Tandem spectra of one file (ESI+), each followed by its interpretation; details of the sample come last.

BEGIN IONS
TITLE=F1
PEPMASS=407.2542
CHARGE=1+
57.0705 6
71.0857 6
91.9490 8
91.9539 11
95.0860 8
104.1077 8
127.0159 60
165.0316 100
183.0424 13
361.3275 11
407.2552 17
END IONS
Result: Formula candidates: C22H35N2O5+ (77% of fragment height). Retention 233 s. CE 27.5.

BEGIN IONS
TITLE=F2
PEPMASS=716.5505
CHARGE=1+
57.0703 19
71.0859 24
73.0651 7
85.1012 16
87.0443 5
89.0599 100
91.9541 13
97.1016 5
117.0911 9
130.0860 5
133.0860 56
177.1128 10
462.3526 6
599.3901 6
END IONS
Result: [M+NH4]+ of C36H74O12; a weak lead is CCCCCCCCCCCCCCOCCOCCOCCOCCOCCOCCOCCOCCOCCOCCOCCO or something close to it. Likely class: Organooxygen compounds. Confidence 0.56. Retention 235 s. CE 27.5.
Chance of each structure for C36H74O12 [M+NH4]+: 0.56 CCCCCCCCCCCCCCOCCOCCOCCOCCOCCOCCOCCOCCOCCOCCOCCO; 0.44 other
Peaks: 57.0703 C4H9+; 71.0859 C5H11+; 73.0651 C4H9O+; 85.1012 C6H13+; 87.0443 C4H7O2+; 89.0599 C4H9O2+; 97.1016 C7H13+; 117.0911 C6H13O2+; 133.0860 C6H13O3+; 177.1128 C8H17O4+

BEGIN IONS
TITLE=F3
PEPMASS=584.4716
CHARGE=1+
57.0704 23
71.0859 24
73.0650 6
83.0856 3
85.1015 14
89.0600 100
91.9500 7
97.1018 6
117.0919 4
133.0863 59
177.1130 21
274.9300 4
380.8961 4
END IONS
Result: [M+NH4]+ of C30H62O9; a weak lead is CCCCCCCCCCCCCCOCCOCCOCCOCCOCCOCCOCCOCCO or something close to it. Likely class: Organooxygen compounds. Confidence 0.61. Retention 241 s. CE 27.5.
Chance of each structure for C30H62O9 [M+NH4]+: 0.61 CCCCCCCCCCCCCCOCCOCCOCCOCCOCCOCCOCCOCCO; 0.39 other
Peaks: 57.0704 C4H9+; 71.0859 C5H11+; 73.0650 C4H9O+; 85.1015 C6H13+; 89.0600 C4H9O2+; 97.1018 C7H13+; 117.0919 C6H13O2+; 133.0863 C6H13O3+; 177.1130 C8H17O4+

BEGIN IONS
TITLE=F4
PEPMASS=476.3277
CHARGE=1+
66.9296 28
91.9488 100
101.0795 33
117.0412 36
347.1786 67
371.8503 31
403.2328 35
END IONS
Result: Ion formula C28H47NO3P+; adduct and structure open. This ion alone may not settle the call. Much of the strong signal is not assigned to this ion. Retention 315 s. CE 27.5.

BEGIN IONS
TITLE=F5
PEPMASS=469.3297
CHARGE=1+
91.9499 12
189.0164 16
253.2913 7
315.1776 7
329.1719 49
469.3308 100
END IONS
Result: Ion formula probably C28H46NaO4+. Confidence 0.51. Retention 405 s. CE 27.5.
Chance of each structure for C28H46O4 [M+Na]+: 0.34 Didecyl phthalate, CCCCCCCCCCOC(=O)c1ccccc1C(=O)OCCCCCCCCCC; 0.66 other
Peaks: 189.0164 C8H6NaO4+; 253.2913 C18H37+; 329.1719 C18H26NaO4+; 469.3308 C28H46NaO4+ (precursor)

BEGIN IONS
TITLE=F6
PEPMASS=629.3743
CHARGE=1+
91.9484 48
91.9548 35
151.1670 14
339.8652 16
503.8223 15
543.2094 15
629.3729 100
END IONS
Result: Ion formula probably C38H55NaO4P+. This ion alone may not settle the call. Much of the strong signal is not assigned to this ion. Retention 496 s. CE 27.5.

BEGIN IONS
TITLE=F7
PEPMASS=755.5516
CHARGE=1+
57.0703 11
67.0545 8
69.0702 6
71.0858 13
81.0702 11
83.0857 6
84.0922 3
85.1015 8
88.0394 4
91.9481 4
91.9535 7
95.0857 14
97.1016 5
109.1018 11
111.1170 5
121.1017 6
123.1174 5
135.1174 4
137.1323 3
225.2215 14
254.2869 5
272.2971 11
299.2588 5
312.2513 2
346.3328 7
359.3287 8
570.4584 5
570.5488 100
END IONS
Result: Not annotated. Retention 525 s. CE 27.5.

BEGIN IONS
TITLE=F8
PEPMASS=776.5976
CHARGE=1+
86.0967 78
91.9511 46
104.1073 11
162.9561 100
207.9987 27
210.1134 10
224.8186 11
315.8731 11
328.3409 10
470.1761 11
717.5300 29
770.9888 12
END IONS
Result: Losses from the precursor: C3H9N to 717.5300. Retention 525 s. CE 27.5.

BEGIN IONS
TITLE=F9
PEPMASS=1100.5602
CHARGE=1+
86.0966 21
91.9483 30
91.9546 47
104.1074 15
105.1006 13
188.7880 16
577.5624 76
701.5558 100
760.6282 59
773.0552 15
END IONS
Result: No annotation. Retention 526 s. CE 27.5.

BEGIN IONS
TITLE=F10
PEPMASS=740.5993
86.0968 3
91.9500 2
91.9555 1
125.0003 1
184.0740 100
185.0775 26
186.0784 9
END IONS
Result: Formula candidates: C41H83NNaO8+ (90% of fragment height). The spectrum may be mixed. Retention 538 s. CE 27.5.

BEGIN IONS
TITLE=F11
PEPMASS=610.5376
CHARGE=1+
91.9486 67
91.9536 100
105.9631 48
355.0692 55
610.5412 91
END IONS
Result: Reads as inorganic or metal-containing ion. Confidence 0.65. Retention 547 s. CE 27.5.

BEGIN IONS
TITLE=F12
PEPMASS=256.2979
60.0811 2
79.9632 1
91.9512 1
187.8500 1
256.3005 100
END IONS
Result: Ion formula probably C17H38N+. Retention 574 s. CE 27.5.

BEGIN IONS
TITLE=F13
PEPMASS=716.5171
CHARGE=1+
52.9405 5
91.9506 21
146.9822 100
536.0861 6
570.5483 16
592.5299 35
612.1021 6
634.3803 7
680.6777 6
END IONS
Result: Ion formula C39H75NO8P+; adduct and structure open. This scan alone may not settle the call. Much of the strong signal is not assigned to this ion. Retention 577 s. CE 27.5.

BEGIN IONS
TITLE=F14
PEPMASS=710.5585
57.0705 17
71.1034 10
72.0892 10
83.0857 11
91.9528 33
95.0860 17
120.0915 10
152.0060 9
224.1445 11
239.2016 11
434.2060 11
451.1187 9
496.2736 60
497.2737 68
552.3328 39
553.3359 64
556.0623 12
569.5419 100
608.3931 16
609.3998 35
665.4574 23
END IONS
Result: Losses from the precursor: C2H8NO4P to 569.5419. Retention 605 s. CE 27.5.

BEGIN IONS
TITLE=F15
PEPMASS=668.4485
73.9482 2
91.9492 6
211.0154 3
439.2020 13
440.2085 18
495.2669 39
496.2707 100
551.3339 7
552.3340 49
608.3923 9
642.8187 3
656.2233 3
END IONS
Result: Formula candidates: C40H62NO7+ (80% of fragment height). Retention 610 s. CE 27.5.

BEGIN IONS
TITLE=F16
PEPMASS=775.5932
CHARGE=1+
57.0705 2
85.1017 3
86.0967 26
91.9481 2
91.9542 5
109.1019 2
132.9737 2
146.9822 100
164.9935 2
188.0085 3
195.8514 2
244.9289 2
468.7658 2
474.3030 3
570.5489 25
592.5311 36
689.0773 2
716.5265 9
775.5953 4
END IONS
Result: Ion formula probably C42H84N2O8P+. This ion alone may not settle the call. Much of the strong signal is not assigned to this ion. Retention 618 s. CE 27.5.

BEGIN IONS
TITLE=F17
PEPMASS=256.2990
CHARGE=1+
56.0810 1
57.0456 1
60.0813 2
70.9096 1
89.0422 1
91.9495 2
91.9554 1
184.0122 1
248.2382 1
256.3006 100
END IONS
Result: Ion formula C17H38N+; adduct and structure open. Retention 650 s. CE 27.5.

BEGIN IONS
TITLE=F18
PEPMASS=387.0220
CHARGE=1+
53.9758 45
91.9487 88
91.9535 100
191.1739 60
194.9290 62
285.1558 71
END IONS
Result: Reads as inorganic or metal-containing ion. Confidence 0.65. Retention 752 s. CE 27.5.

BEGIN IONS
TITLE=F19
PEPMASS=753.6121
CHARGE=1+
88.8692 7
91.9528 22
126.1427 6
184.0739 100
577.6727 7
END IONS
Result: Formula candidates: C45H86O6P+ (56% of fragment height). Retention 967 s. CE 27.5.

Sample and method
Mass spectrometer: Thermo Q Exactive Orbitrap
Run type: blank
Title: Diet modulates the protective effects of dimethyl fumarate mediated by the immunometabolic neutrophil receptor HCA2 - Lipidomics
